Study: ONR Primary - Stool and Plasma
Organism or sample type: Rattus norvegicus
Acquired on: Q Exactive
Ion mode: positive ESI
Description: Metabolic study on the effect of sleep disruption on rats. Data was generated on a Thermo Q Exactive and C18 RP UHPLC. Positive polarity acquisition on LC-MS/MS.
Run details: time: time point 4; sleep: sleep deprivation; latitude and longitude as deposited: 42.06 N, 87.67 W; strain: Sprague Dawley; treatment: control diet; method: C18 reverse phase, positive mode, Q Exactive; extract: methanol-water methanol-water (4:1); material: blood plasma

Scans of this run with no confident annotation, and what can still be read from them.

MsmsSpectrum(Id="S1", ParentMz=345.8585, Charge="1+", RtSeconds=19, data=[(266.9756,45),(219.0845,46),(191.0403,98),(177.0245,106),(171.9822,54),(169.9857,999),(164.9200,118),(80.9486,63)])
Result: Likely inorganic or metal-containing ion.

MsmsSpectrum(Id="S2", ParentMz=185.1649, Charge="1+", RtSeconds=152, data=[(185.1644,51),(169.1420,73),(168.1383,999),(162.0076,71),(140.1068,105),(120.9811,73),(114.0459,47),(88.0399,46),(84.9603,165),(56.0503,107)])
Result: Composition C10H21N2O+; not identified further. Class: Carboxylic acids and derivatives. This scan alone may not settle the call.
Peak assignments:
  185.1644 C10H21N2O+ (precursor)
  168.1383 C10H18NO+ (NH3 lost)
  140.1068 C8H14NO+ (C2H7N lost)
  56.0503 C3H6N+ (C7H15NO lost)

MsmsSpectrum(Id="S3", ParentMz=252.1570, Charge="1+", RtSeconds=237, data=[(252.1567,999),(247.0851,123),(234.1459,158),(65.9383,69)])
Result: Tentative composition C12H23NNaO3+.

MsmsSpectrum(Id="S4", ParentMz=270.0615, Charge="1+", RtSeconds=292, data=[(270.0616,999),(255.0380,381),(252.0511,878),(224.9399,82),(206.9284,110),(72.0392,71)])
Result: Tentative composition C12H16NO2S2+.
Peak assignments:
  270.0616 C12H16NO2S2+ (precursor)
  255.0380 C11H13NO2S2+•
  252.0511 C12H14NOS2+ (H2O lost)

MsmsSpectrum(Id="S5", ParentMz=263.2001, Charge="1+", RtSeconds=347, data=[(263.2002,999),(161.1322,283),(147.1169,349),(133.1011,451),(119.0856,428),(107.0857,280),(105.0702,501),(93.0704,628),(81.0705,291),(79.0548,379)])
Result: A weak lead: FA 17:3;O, C17H28O3, [M+H-H2O]+.
Peak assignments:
  263.2002 C17H27O2+ (precursor)
  161.1322 C12H17+ (C5H10O2 lost)
  147.1169 C11H15+ (C6H12O2 lost)
  133.1011 C10H13+ (C7H14O2 lost)
  119.0856 C9H11+ (C8H16O2 lost)
  107.0857 C8H11+ (C9H16O2 lost)
  105.0702 C8H9+ (C9H18O2 lost)
  93.0704 C7H9+ (C10H18O2 lost)
  81.0705 C6H9+ (C11H18O2 lost)
  79.0548 C6H7+ (C11H20O2 lost)

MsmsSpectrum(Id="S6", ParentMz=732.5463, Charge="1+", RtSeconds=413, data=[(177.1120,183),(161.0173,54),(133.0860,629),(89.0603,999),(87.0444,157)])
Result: [M+NH4]+ of C36H74O13; a weak lead is CCCCCCCCCCCCOCCOCCOCCOCCOCCOCCOCCOCCOCCOCCOCCOCCO or something close to it. Class: Organooxygen compounds.
Candidates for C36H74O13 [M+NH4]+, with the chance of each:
  CCCCCCCCCCCCOCCOCCOCCOCCOCCOCCOCCOCCOCCOCCOCCOCCO: 0.59
  CCCCCCCCCCCCC(O)COCCOCCOCCOCCOCCOCCOCCOCCOCCOCCOCCO: 0.03
  not listed: 0.38
Peak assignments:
  177.1120 C8H17O4+
  133.0860 C6H13O3+
  89.0603 C4H9O2+
  87.0444 C4H7O2+

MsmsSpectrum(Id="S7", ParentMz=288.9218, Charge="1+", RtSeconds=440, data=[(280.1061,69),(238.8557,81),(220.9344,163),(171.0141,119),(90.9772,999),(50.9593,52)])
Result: Likely inorganic or metal-containing ion.

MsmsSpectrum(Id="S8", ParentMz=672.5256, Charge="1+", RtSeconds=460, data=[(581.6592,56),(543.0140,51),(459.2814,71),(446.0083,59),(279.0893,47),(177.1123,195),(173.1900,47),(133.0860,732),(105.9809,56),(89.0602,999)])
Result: Ion C34H74NO11+, likely [M+NH4]+ of C34H70O11; structure open.
Candidates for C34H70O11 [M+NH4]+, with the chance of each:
  CCCCCCCCCCCCCCOCCOCCOCCOCCOCCOCCOCCOCCOCCOCCO: 0.28
  CCCCCCCCCCCCC(C)OCCOCCOCCOCCOCCOCCOCCOCCOCCOCCO (in silico): 0.05
  not listed: 0.67
Peak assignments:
  459.2814 C20H43O11+
  177.1123 C8H17O4+
  173.1900 C11H25O+
  133.0860 C6H13O3+
  89.0602 C4H9O2+

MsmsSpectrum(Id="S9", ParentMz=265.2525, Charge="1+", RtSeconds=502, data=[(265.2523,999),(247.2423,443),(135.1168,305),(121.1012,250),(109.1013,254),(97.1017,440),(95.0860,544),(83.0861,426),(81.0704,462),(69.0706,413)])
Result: Ion C18H33O+, likely [M+H-H2O]+ of C18H34O2; structure open.
Peak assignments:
  265.2523 C18H33O+ (precursor)
  247.2423 C18H31+ (H2O lost)
  135.1168 C10H15+ (C8H18O lost)
  121.1012 C9H13+ (C9H20O lost)
  109.1013 C8H13+ (C10H20O lost)
  97.1017 C7H13+ (C11H20O lost)
  95.0860 C7H11+ (C11H22O lost)
  83.0861 C6H11+ (C12H22O lost)
  81.0704 C6H9+ (C12H24O lost)
  69.0706 C5H9+ (C13H24O lost)

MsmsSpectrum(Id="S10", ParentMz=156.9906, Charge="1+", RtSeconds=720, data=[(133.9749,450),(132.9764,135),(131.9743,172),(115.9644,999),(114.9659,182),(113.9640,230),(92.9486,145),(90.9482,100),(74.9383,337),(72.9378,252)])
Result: Likely inorganic or metal-containing ion.
